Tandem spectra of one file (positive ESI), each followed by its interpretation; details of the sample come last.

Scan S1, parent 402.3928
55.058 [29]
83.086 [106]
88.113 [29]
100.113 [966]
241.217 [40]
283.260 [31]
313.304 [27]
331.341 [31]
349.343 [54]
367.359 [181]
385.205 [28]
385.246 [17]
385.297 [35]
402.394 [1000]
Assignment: Ion formula probably C24H52NO3+. A better scan would help confirm this. Elutes at 2.8 min.
Fragment ions: 402.394 precursor; 367.359 C24H47O2+ (H2O + NH3 lost); 100.113 C6H14N+; 83.086 C6H11+
Possible structures (probability): 24-hydroxytetracosanoate, O=C(O)CCCCCCCCCCCCCCCCCCCCCCCO as [M+NH4]+, p=0.11; CC(C)CN(C)COC(C)CC(OC(C)(C)CCOC(C)C(C)C)C(C)(C)C as [M+H]+, p=0.11; 5-hydroxytetracosanoic acid, CCCCCCCCCCCCCCCCCCCC(O)CCCC(=O)O as [M+NH4]+, p=0.05; hydroxytetracosanoate, CCCCCCCCCCCCCCCCCCCCCCC(O)C(=O)O as [M+NH4]+, p=0.03; something else, p=0.70

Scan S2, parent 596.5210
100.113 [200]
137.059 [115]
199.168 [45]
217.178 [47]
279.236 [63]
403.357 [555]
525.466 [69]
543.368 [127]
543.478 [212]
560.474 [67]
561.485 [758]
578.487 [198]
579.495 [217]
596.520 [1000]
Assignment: Losses from the precursor: NH3 to 579.495, H2O + NH3 to 561.485. By mass alone: 100.113 C6H14N+. Elutes at 2.8 min.

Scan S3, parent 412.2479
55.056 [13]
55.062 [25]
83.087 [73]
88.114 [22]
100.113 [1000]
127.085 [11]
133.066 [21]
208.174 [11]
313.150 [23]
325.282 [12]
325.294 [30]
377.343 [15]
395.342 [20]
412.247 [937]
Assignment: By mass alone: 100.113 C6H14N+, 83.087 C6H11+. Candidate ion formulas, none certain: C25H34NO4+ (score 0.47, explains 46%). Elutes at 2.8 min.

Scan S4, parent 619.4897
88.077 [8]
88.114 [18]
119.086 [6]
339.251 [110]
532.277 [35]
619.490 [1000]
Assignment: C36H68NaO6+; most likely C18H34O3 as [2M+Na]+. No structure assigned. Another ion of the same compound would help confirm this. Elutes at 2.8 min.
Fragment ions: 619.490 precursor; 119.086 C9H11+

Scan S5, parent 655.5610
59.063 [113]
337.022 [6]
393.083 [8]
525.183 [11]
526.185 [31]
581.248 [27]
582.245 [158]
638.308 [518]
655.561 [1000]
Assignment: Ion formula probably C38H75N2O6+. Another ion of the same compound would help confirm this. Elutes at 2.9 min.

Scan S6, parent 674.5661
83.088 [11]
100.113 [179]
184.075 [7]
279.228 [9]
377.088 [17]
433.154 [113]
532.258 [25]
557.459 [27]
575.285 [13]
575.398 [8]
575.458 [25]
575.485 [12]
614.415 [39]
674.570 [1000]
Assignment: Ion formula probably C42H76NO5+. A better scan would help confirm this. Elutes at 2.9 min.
Fragment ions: 674.570 precursor; 575.485 C40H63O2+ (C2H13NO3 lost); 575.458 C35H61NO5+•; 557.459 C36H61O4+ (C6H15NO lost); 100.113 C6H14N+

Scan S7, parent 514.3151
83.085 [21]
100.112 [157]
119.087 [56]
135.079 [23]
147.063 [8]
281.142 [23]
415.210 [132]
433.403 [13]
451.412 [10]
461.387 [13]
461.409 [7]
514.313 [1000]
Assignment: By mass alone: 100.112 C6H14N+, 83.085 C6H11+. Elutes at 2.9 min.

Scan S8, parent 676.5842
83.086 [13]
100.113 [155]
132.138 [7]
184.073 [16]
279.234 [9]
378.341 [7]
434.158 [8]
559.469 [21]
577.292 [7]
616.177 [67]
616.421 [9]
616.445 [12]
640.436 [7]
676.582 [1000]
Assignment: By mass alone: 100.113 C6H14N+, 83.086 C6H11+. Elutes at 2.9 min.

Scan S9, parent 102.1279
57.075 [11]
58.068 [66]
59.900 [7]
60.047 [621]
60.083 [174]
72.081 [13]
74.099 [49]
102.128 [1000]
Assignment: Ion formula probably C6H16N+. Elutes at 2.9 min.

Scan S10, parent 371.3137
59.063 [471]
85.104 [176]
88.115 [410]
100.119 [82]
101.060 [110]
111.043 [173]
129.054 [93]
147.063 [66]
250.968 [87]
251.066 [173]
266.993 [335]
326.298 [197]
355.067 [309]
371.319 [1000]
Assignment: Ion formula C22H43O4+; adduct and structure open. A better scan would help confirm this. Elutes at 2.9 min.

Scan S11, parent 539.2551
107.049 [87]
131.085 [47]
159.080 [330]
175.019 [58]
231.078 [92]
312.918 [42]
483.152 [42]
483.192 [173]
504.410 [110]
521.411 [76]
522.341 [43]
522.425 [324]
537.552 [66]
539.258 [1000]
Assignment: Losses from the precursor: C4H8 to 483.192. By mass alone: 131.085 C10H11+. Elutes at 2.9 min.

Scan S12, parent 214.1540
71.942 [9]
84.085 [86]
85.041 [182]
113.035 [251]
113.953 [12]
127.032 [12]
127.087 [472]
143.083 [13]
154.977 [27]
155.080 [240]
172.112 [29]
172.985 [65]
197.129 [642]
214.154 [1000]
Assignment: Ion formula probably C10H20N3O2+. A better scan would help confirm this. Elutes at 3.0 min.
Fragment ions: 214.154 precursor; 197.129 C10H17N2O2+ (NH3 lost); 127.087 C6H11N2O+ (C4H9NO lost); 113.035 C4H5N2O2+ (C6H15N lost)

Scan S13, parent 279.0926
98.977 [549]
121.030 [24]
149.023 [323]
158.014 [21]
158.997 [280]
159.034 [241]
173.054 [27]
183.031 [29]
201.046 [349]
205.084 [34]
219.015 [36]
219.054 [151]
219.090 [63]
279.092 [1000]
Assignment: Ion formula C18H16OP+; adduct and structure open. Much of the strong signal is not assigned to this ion. Elutes at 3.0 min.

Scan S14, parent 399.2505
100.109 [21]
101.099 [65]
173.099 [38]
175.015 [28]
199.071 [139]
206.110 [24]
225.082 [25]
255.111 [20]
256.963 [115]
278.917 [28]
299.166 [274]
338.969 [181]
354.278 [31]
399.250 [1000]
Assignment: Ion formula probably C18H40O7P+. A better scan would help confirm this. Elutes at 3.0 min.

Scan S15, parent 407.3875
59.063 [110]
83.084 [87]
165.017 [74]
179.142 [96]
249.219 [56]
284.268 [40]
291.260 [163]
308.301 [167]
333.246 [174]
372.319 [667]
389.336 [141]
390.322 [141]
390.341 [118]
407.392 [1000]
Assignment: Ion formula probably C27H51O2+. May be an in-source fragment. Elutes at 3.0 min.

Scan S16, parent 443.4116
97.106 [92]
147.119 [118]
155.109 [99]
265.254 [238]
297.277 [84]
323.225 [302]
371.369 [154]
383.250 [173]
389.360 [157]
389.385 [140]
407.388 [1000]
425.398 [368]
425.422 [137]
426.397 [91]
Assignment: Not annotated. Elutes at 3.0 min.

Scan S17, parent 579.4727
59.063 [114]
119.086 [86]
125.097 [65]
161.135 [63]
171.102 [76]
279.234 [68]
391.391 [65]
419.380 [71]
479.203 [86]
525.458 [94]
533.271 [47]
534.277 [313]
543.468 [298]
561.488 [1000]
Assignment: By mass alone: 125.097 C8H13O+, 119.086 C9H11+. Elutes at 3.0 min.

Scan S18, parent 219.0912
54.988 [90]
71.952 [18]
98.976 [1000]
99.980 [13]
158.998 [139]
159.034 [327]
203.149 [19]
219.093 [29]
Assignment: Likely metal adduct ion. Elutes at 3.0 min.

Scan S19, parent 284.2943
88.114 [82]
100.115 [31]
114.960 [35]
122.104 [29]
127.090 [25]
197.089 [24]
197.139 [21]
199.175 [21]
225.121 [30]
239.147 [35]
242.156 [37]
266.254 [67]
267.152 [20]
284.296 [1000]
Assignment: Ion formula probably C18H38NO+. Elutes at 3.0 min.

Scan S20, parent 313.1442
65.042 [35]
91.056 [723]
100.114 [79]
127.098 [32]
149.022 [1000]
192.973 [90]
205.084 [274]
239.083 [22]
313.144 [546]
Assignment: Ion formula C19H21O4+; adduct and structure open. A better scan would help confirm this. Elutes at 3.0 min.

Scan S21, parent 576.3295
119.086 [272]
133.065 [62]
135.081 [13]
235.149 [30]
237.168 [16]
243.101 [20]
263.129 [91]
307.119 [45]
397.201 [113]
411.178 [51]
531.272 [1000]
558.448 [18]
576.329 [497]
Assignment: Losses from the precursor: C2H7N to 531.272. By mass alone: 119.086 C9H11+. Candidate ion formulas, none certain: C28H51NO9P+ (score 0.33, explains 96%). Elutes at 3.0 min.

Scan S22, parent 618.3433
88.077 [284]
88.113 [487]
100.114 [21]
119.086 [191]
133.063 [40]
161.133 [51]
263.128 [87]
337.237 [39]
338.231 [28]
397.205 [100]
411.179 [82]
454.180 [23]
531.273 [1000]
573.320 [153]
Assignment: Losses from the precursor: CH3NO to 573.320. By mass alone: 161.133 C12H17+, 119.086 C9H11+, 88.113 C5H14N+. Elutes at 3.0 min.

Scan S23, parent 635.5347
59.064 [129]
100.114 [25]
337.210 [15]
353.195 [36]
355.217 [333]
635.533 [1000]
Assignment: Ion formula probably C38H71N2O5+. Another ion of the same compound would help confirm this. Elutes at 3.0 min.

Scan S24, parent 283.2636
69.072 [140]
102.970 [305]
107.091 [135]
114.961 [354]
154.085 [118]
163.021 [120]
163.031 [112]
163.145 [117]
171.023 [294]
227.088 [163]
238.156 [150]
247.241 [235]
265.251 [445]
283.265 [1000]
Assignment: Unassigned. Elutes at 3.0 min.

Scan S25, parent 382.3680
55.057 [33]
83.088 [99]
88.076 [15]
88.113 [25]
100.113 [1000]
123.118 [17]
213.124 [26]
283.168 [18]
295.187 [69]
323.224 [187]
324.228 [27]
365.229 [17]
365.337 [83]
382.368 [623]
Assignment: Ion formula probably C24H48NO2+. A better scan would help confirm this. Elutes at 3.1 min.
Fragment ions: 382.368 precursor; 100.113 C6H14N+

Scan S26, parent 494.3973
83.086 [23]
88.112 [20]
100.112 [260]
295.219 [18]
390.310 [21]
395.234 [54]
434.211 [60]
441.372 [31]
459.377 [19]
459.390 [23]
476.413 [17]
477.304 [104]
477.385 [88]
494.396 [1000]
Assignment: By mass alone: 100.112 C6H14N+, 88.112 C5H14N+, 83.086 C6H11+. Elutes at 3.1 min.

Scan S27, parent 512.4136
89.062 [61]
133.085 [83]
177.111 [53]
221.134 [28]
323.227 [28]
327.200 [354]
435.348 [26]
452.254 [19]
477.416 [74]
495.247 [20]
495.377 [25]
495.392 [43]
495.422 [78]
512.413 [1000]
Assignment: Tentatively Dodecylheptaglycol, CCCCCCCCCCCCOCCOCCOCCOCCOCCOCCOCCO or a related isomer (C26H54O8, [M+NH4]+). Elutes at 3.1 min.
Fragment ions: 512.413 precursor; 495.392 C26H55O8+ (NH3 lost); 327.200 C14H31O8+ (C12H27N lost); 133.085 C6H13O3+
Possible structures for C26H54O8 [M+NH4]+ (probability): Dodecylheptaglycol, CCCCCCCCCCCCOCCOCCOCCOCCOCCOCCOCCO, p=0.40; something else, p=0.60

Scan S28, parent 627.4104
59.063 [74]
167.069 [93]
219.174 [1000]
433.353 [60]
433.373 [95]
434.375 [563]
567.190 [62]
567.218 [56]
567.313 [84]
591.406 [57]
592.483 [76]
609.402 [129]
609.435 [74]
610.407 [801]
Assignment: Losses from the precursor: H2O to 609.402. Candidate ion formulas, none certain: C35H55N4O6+ (score 0.10, explains 68%). Elutes at 3.1 min.

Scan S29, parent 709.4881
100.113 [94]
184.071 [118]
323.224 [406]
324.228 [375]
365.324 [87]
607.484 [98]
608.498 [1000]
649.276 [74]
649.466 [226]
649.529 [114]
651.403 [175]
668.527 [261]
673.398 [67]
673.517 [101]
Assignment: Losses from the precursor: C2H4O2 to 649.466. By mass alone: 100.113 C6H14N+. Elutes at 3.1 min.

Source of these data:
Organism or sample type: Homo sapiens
Study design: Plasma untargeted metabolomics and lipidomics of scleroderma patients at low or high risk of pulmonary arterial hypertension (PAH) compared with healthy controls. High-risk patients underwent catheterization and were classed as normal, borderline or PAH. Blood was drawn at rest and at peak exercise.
Treatment: peak exercise
Material: plasma
Clinical group: healthy control
Method: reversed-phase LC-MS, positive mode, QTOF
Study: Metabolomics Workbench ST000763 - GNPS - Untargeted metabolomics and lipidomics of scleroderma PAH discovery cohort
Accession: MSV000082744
